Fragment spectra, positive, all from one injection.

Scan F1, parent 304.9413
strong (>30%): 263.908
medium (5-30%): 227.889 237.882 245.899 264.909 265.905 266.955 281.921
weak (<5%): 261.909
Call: Likely inorganic or metal-containing ion. Elutes at 0.1 min.

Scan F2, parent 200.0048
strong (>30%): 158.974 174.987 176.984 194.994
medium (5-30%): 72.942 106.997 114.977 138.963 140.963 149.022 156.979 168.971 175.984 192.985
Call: Likely inorganic or metal-containing ion. Elutes at 0.1 min.

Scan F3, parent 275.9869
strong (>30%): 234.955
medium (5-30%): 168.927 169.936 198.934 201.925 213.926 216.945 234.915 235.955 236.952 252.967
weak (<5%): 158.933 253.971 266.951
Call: Likely inorganic or metal-containing ion. Elutes at 0.2 min.

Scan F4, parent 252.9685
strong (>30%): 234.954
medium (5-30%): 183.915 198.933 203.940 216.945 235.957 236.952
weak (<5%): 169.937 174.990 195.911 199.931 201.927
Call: Likely inorganic or metal-containing ion. Elutes at 0.2 min.

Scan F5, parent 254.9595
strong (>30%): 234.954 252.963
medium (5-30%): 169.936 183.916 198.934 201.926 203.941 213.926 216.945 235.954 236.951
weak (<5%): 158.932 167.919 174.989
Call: Likely inorganic or metal-containing ion. Elutes at 0.2 min.

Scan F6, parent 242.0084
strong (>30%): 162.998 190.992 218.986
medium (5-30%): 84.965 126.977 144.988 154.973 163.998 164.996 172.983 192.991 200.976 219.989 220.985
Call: Likely inorganic or metal-containing ion. Elutes at 0.3 min.

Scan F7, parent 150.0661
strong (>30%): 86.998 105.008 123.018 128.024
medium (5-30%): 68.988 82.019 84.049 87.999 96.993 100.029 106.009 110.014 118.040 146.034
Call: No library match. No confident formula. Precursor loses CH4O to 118.040, C2H7N to 105.008. Elutes at 0.4 min.

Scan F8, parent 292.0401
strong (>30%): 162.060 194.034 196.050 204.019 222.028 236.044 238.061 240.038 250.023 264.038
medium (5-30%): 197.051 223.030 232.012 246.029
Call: Likely metal adduct ion. Elutes at 0.6 min.

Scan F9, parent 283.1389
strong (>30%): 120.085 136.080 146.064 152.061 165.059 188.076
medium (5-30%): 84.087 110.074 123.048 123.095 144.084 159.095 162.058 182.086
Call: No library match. No confident formula. Elutes at 0.9 min.

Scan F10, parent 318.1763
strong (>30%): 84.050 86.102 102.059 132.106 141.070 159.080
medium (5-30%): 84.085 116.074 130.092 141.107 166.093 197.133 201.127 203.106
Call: Likely calcium adduct ion: CaC17H28NO2+. Elutes at 2.4 min.

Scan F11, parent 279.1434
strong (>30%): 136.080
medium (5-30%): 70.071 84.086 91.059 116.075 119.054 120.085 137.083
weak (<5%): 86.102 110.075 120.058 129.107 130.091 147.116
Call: Ion formula probably C12H23O7+. This spectrum alone may not be enough to confirm it. Much of the strong signal is not assigned to this ion. Elutes at 2.5 min.

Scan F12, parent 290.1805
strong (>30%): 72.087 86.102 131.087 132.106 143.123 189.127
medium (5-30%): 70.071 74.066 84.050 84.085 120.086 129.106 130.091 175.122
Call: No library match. No confident formula. Elutes at 2.6 min.

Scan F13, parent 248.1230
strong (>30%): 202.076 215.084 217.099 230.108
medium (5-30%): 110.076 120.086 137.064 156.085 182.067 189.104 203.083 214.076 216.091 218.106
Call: Likely metal adduct ion. Elutes at 2.7 min.

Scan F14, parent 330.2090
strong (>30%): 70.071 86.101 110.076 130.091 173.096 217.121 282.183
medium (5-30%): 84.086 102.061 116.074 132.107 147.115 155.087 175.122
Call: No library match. No confident formula. Elutes at 2.7 min.

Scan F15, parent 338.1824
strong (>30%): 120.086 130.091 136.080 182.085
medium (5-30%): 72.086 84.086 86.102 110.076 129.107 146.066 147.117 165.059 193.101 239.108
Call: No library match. No confident formula. Elutes at 2.8 min.

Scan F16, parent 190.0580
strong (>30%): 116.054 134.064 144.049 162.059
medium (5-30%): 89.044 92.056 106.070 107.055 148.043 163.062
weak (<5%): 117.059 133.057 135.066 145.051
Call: Likely aluminium adduct ion: AlC10H11O2+. Elutes at 2.8 min.

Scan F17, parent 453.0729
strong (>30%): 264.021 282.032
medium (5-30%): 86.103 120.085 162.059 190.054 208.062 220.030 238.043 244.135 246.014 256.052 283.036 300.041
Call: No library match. Candidate ion formulas, none certain: C17H17N4O9S+, score 0.12. Elutes at 2.9 min.

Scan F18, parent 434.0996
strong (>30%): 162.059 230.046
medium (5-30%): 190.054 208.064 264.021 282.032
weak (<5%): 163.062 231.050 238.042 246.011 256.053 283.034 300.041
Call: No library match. Candidate ion formulas, none certain: C15H21N3O10P+, score 0.10. Elutes at 2.9 min.

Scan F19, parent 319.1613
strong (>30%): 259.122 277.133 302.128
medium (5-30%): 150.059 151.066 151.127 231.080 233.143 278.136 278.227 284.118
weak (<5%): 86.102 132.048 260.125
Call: Likely metal adduct ion. Elutes at 3.0 min.

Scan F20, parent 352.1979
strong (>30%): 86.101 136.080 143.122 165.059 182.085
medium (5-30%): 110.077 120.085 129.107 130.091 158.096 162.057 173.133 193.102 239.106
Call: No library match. No confident formula. Elutes at 3.0 min.

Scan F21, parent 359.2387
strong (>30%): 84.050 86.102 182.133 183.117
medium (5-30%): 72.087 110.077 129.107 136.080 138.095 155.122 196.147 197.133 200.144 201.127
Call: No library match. No confident formula. Elutes at 3.0 min.

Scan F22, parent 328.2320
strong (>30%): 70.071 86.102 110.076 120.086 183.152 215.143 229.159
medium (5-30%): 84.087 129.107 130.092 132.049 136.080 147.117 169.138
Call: Ion formula probably C14H34NO7+. This spectrum alone may not be enough to confirm it. Much of the strong signal is not assigned to this ion. Elutes at 3.1 min.

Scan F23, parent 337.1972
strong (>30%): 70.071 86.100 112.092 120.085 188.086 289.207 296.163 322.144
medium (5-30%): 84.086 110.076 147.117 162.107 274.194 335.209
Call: Likely calcium adduct ion: CaC14H35NO3S+. Elutes at 3.1 min.

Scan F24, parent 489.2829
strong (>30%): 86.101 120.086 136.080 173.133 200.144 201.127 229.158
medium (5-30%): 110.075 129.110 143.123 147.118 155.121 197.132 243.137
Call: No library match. No confident formula. Elutes at 3.6 min.

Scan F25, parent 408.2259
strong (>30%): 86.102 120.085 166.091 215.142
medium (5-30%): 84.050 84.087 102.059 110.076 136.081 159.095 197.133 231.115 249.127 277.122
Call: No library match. No confident formula. Elutes at 3.6 min.

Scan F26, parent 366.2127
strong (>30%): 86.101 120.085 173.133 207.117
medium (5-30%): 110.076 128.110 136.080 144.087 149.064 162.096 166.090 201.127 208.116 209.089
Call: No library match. Candidate ion formulas, none certain: C20H32NO3S+, score 0.10. Elutes at 3.7 min.

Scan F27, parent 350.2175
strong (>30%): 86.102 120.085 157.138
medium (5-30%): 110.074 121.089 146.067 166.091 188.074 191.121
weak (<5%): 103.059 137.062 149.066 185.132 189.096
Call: Ion formula probably C20H32NO2S+. This scan alone may not settle the call. Elutes at 3.7 min.
Peak assignments: m/z 189.096 C9H17O2S+ | m/z 188.074 C8H14NO2S+ | m/z 185.132 C14H17+ | m/z 166.091 C6H16NO2S+ | m/z 137.062 C8H9O2+ | m/z 120.085 C5H14NS+ | m/z 103.059 C5H11S+

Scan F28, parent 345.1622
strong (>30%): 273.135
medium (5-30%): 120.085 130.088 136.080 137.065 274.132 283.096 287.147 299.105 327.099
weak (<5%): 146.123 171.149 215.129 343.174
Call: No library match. Candidate ion formulas, none certain: C19H22FN2O3+, score 0.10. Elutes at 3.9 min.

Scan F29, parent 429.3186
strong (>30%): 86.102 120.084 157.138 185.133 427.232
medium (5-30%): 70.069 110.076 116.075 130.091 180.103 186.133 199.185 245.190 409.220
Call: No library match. No confident formula. Elutes at 3.9 min.

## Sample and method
Species: Mus musculus
Mass spectrometer: impact
Infection phase: post
Material: feces
Health: healthy
Time: day 49 post-infection
Extract: 50% methanol
Method: LC-MS C18 positive ESI, maXis Impact
Treatment: uninfected control
Latitude and longitude as deposited: 32.84 N, 117.26 W
